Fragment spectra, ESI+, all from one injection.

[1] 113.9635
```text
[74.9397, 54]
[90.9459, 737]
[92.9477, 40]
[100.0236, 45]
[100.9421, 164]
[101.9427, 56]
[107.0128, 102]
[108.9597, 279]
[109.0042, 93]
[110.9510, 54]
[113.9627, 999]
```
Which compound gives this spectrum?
Reads as inorganic or metal-containing ion. (p = 0.80). Retention time: 11.5 min.

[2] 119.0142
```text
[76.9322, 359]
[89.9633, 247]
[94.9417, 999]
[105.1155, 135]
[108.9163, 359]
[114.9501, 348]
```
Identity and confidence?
Reads as inorganic or metal-containing ion. (p = 0.80). Retention time: 11.6 min.

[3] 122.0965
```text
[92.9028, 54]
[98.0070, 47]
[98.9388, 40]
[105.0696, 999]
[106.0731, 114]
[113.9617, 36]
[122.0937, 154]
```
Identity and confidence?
Ion formula C8H12N+; adduct and structure open. A better scan would help confirm this. (p = 0.98). Retention time: 11.6 min.
Annotated peaks: 105.0696 = C8H9+

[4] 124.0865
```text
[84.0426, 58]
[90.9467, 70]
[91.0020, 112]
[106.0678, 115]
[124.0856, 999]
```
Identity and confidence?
Tentative composition C6H10N3+. Retention time: 11.7 min.

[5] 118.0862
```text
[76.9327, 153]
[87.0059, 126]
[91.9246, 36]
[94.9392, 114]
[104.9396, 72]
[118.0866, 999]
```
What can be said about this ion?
Tentative composition C5H12NO2+. A better scan would help confirm this. Retention time: 11.7 min.

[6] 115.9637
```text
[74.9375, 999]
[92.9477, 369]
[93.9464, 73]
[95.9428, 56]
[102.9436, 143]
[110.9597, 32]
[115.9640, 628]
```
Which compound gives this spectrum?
Reads as inorganic or metal-containing ion. A better scan would help confirm this. (p = 0.69). Retention time: 12.0 min.

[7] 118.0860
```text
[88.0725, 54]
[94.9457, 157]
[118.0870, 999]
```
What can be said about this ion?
Ion formula C5H12NO2+; adduct and structure open. A better scan would help confirm this. Retention time: 12.3 min.

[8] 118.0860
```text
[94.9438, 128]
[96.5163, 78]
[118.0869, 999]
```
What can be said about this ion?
Tentative composition C5H12NO2+. A better scan would help confirm this. Retention time: 12.4 min.

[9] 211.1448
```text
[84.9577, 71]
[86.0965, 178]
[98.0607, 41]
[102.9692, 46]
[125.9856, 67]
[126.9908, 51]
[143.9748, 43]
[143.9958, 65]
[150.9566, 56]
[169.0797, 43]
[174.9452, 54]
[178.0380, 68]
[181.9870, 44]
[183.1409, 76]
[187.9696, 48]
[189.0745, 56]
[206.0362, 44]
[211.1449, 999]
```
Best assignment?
Ion formula C11H19N2O2+; adduct and structure open. A better scan would help confirm this. Retention time: 12.5 min.

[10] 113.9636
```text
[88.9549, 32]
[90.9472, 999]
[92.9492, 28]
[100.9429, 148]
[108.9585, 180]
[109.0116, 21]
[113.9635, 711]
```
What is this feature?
Reads as inorganic or metal-containing ion. (p = 0.80). Retention time: 12.6 min.

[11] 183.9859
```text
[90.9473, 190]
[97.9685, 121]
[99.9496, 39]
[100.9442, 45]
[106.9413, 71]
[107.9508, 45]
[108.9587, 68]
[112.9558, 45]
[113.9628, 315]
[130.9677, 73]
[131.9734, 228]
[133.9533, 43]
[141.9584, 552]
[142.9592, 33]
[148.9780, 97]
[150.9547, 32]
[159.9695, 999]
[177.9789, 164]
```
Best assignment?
Reads as inorganic or metal-containing ion. (p = 0.80). Retention time: 12.7 min.

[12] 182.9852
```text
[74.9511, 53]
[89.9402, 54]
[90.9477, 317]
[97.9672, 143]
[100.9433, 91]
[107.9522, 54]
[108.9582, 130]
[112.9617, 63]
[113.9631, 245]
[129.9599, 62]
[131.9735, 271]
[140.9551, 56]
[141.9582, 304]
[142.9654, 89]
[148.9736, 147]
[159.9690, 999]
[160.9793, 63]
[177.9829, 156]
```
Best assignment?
Reads as inorganic or metal-containing ion. (p = 0.80). Retention time: 12.7 min.

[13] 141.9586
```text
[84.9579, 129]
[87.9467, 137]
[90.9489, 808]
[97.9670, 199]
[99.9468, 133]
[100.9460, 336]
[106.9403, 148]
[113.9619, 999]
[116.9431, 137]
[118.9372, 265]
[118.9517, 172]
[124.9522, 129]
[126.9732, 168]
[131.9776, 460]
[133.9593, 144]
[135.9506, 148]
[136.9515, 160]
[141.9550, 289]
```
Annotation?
Reads as inorganic or metal-containing ion. (p = 0.80). Retention time: 12.8 min.

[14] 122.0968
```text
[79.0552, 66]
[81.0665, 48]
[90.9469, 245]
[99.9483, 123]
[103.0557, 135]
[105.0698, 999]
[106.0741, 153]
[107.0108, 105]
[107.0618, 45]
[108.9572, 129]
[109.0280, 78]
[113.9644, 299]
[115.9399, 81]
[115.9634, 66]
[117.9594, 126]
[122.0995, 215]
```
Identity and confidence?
Ion formula C8H12N+; adduct and structure open. Some main peaks are unassigned, so the spectrum may be mixed. Retention time: 12.8 min.

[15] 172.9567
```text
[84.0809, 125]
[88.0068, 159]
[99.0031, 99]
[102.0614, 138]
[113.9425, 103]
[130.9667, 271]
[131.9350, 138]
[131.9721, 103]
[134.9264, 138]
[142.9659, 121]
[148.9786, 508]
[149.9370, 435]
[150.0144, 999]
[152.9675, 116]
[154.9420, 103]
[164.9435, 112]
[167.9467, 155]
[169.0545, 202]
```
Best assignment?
Reads as inorganic or metal-containing ion. A better scan would help confirm this. (p = 0.78). Retention time: 12.9 min.

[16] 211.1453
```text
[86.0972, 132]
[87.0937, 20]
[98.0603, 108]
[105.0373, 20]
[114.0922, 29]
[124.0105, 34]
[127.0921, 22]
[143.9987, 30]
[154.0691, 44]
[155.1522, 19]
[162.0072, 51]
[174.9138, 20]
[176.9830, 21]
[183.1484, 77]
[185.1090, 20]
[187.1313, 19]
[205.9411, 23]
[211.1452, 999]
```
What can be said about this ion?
C11H19N2O2+; most likely C11H18N2O2 as [M+H]+. No structure assigned. Retention time: 13.0 min.

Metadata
Species named by the depositors: Escherichia coli
Instrument: maXis 4G
Sample: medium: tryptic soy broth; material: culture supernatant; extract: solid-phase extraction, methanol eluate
Dataset: AMG Bloom Attack
Repository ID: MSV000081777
